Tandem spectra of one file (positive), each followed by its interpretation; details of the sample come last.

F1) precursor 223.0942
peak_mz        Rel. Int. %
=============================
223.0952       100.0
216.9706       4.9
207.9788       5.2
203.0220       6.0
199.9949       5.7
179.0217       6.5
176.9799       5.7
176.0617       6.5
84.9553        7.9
Best ion formula, uncertain: C10H16NaO4+. This scan alone may not settle the call. RT = 126 s

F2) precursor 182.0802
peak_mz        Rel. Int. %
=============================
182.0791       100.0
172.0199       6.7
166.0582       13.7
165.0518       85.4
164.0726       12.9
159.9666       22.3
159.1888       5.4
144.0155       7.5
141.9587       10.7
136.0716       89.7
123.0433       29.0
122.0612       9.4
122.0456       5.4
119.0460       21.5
Composition C9H12NO3+; not identified further. This scan alone may not settle the call. RT = 21 s

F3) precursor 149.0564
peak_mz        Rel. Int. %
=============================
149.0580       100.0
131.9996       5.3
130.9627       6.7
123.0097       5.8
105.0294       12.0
Best ion formula, uncertain: C7H10NaO2+. This scan alone may not settle the call. RT = 84 s

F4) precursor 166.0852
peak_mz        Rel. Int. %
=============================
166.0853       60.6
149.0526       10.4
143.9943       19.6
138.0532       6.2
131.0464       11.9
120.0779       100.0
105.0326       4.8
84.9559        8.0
Best ion formula, uncertain: C9H12NO2+. This scan alone may not settle the call. RT = 37 s

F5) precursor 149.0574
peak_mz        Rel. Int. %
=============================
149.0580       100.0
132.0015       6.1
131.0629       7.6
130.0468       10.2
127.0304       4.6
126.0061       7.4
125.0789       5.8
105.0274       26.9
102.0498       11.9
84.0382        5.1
Best ion formula, uncertain: C7H10NaO2+. This scan alone may not settle the call. RT = 23 s

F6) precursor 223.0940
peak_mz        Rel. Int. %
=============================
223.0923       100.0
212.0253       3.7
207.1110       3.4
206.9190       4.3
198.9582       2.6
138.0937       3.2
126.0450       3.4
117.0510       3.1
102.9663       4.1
Best ion formula, uncertain: C10H16NaO4+. This scan alone may not settle the call. RT = 126 s

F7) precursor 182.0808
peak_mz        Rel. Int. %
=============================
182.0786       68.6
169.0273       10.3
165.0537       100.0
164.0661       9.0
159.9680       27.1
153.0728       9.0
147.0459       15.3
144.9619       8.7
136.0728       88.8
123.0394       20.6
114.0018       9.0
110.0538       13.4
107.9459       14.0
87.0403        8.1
Composition C9H12NO3+; not identified further. This scan alone may not settle the call. RT = 23 s

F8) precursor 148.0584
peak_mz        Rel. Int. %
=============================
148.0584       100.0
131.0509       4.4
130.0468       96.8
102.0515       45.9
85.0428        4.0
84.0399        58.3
Best ion formula, uncertain: C3H11NNaO4+. Another ion of the same compound would help confirm this. RT = 15 s.
Fragment ions: m/z 84.0399 C2H7NNaO+; m/z 130.0468 C3H9NNaO3+; m/z 148.0584 precursor

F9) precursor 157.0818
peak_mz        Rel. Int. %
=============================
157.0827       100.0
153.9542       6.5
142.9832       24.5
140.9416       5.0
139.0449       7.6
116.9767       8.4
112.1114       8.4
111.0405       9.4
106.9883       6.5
Precursor loses C2H6O to 111.0405. RT = 49 s

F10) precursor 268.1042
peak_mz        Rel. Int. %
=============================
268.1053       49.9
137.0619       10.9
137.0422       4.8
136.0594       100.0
Likely Adenosine, Nc1ncnc2c1ncn2C1OC(CO)C(O)C1O (C10H13N5O4, [M+H]+). Likely class: Purine nucleosides. RT = 23 s.
Possible structures for C10H13N5O4 [M+H]+ (probability): Adenosine, Nc1ncnc2c1ncn2C1OC(CO)C(O)C1O (0.90); none of these (0.10)
Fragment ions: m/z 136.0594 C4H10NO4+; m/z 268.1053 precursor

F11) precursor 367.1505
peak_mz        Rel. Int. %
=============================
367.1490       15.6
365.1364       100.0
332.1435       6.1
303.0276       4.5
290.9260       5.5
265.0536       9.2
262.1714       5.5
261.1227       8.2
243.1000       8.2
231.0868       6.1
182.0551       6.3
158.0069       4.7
Candidate ion formulas, none certain: C15H28O8P+ 0.29; C17H23N2O7+ 0.26; C18H27N2O2S2+ 0.09. RT = 97 s

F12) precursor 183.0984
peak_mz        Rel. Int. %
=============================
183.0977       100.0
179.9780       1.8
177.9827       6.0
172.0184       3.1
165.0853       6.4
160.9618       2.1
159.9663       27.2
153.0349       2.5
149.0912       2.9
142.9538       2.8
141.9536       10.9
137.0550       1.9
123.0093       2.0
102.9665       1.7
Likely inorganic or metal-containing ion. This scan alone may not settle the call. RT = 85 s

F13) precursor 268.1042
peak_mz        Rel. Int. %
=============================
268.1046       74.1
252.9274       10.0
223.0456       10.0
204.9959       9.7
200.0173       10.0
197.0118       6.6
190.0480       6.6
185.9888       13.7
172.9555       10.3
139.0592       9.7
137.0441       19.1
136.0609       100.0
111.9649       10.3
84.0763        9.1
Likely Adenosine, Nc1ncnc2c1ncn2C1OC(CO)C(O)C1O (C10H13N5O4, [M+H]+). This scan alone may not settle the call. RT = 25 s.
Possible structures for C10H13N5O4 [M+H]+ (probability): Adenosine, Nc1ncnc2c1ncn2C1OC(CO)C(O)C1O (0.76); none of these (0.24)
Fragment ions: m/z 136.0609 C5H6N5+ protonated adenine; m/z 137.0441 C5H5N4O+; m/z 139.0592 C5H7N4O+; m/z 223.0456 C8H7N4O4+; m/z 268.1046 precursor

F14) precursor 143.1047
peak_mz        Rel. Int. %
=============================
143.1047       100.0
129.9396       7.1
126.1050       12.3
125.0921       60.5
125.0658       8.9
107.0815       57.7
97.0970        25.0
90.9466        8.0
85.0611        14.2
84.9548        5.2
Best ion formula, uncertain: C6H16NaO2+. Another ion of the same compound would help confirm this. RT = 87 s.
Fragment ions: m/z 125.0921 C6H14NaO+; m/z 143.1047 precursor

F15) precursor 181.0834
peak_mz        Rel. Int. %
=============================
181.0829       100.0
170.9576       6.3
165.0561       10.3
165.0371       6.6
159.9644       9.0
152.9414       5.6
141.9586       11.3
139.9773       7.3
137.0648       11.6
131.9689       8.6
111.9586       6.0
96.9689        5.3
Likely inorganic or metal-containing ion. This scan alone may not settle the call. RT = 102 s

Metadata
Species: Homo sapiens
Acquired on: maXis
Study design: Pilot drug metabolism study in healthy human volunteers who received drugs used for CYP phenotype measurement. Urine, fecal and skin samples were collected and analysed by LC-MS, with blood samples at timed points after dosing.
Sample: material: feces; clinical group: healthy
Title: DrugMetabolism
Tags: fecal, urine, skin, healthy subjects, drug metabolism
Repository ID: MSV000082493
